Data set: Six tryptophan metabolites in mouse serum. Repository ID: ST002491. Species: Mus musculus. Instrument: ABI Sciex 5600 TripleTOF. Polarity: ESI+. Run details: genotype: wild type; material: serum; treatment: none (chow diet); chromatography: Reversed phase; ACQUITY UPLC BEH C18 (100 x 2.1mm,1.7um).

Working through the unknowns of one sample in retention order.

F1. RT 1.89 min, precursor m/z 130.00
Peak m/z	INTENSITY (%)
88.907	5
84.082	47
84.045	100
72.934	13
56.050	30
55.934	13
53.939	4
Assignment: Likely inorganic or metal-containing ion. This scan alone may not settle the call. (p = 0.78)

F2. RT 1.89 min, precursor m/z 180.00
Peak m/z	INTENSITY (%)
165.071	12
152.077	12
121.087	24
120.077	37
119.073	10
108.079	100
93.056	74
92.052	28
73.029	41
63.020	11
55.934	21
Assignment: Likely inorganic or metal-containing ion. This scan alone may not settle the call. (p = 0.78)

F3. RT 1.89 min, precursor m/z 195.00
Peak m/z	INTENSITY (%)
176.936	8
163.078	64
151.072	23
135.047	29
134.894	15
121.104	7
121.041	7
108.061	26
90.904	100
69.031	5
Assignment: Likely inorganic or metal-containing ion. This scan alone may not settle the call. (p = 0.78)

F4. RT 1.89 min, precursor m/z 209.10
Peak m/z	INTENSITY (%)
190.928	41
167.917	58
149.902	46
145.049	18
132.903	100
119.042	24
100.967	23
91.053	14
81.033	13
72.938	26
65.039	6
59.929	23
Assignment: Likely inorganic or metal-containing ion. This scan alone may not settle the call. (p = 0.78)

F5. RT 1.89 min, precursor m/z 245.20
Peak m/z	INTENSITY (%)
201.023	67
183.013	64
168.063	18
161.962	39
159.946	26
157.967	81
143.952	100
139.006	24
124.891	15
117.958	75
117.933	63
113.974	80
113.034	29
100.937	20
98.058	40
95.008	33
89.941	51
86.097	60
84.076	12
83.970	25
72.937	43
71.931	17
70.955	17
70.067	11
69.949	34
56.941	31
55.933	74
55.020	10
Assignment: Likely inorganic or metal-containing ion. This scan alone may not settle the call. (p = 0.78)

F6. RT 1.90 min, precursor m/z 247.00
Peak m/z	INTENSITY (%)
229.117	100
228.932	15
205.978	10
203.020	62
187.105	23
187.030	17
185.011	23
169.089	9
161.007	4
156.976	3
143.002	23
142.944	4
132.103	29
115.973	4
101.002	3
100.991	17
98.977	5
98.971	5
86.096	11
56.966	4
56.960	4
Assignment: Likely inorganic or metal-containing ion. This scan alone may not settle the call. (p = 0.78)

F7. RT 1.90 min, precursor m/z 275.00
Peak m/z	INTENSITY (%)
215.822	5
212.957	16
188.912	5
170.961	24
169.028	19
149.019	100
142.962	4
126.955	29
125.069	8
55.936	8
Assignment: Likely inorganic or metal-containing ion. This scan alone may not settle the call. (p = 0.78)

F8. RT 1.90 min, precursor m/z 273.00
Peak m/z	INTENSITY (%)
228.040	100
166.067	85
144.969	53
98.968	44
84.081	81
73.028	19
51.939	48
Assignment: Likely inorganic or metal-containing ion. This scan alone may not settle the call. (p = 0.78)

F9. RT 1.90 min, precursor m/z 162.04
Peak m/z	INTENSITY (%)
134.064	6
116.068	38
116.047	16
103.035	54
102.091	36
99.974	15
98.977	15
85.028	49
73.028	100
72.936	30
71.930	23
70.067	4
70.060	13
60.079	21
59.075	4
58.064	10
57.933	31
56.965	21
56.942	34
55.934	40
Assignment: Small ions: 85.028 C4H5O2+, 73.028 C3H5O2+. Commonly read as 85.028 (the acylcarnitine marker), though other structures fit. No formula scored well. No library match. The spectrum may be mixed.

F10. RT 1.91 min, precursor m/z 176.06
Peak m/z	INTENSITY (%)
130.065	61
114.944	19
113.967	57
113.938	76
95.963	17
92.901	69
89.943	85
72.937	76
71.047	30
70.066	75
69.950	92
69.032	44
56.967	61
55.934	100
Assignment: Likely inorganic or metal-containing ion. This scan alone may not settle the call. (p = 0.78)

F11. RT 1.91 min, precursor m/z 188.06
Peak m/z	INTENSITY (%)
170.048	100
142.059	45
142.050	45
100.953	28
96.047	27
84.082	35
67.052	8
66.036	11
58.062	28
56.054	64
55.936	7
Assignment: Likely inorganic or metal-containing ion. This scan alone may not settle the call. (p = 0.78)

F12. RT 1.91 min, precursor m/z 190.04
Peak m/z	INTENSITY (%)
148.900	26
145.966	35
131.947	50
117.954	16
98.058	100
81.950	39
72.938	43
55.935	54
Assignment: Likely inorganic or metal-containing ion. This scan alone may not settle the call. (p = 0.78)

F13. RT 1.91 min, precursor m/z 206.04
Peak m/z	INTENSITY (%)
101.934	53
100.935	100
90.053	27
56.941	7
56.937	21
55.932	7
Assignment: Likely inorganic or metal-containing ion. (p = 0.80)

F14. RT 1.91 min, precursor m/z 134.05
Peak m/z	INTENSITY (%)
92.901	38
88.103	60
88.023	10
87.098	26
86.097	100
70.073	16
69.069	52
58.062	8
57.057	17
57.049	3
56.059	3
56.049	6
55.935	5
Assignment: Likely inorganic or metal-containing ion. This scan alone may not settle the call. (p = 0.78)

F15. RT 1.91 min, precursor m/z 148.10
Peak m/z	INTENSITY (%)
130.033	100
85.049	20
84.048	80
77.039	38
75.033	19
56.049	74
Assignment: Likely inorganic or metal-containing ion. This scan alone may not settle the call. (p = 0.77)

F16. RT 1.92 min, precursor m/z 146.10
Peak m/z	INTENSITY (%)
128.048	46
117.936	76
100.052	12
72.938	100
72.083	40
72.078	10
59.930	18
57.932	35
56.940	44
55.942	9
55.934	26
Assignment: Likely inorganic or metal-containing ion. This scan alone may not settle the call. (p = 0.78)

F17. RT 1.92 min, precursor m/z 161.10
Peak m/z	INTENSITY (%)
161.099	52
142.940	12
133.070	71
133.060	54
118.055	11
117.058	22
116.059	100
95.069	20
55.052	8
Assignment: Likely inorganic or metal-containing ion. This scan alone may not settle the call. (p = 0.78)

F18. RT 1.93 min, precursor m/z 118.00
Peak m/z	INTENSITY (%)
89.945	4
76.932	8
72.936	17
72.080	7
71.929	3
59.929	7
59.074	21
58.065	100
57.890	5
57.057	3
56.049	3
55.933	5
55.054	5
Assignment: Likely inorganic or metal-containing ion. This scan alone may not settle the call. (p = 0.78)

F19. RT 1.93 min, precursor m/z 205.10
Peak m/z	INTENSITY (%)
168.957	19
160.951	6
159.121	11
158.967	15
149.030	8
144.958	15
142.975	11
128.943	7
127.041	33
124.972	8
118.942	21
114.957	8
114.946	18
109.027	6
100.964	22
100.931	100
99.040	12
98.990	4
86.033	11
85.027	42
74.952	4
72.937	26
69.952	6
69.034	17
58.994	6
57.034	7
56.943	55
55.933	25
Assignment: Likely inorganic or metal-containing ion. This scan alone may not settle the call. (p = 0.78)
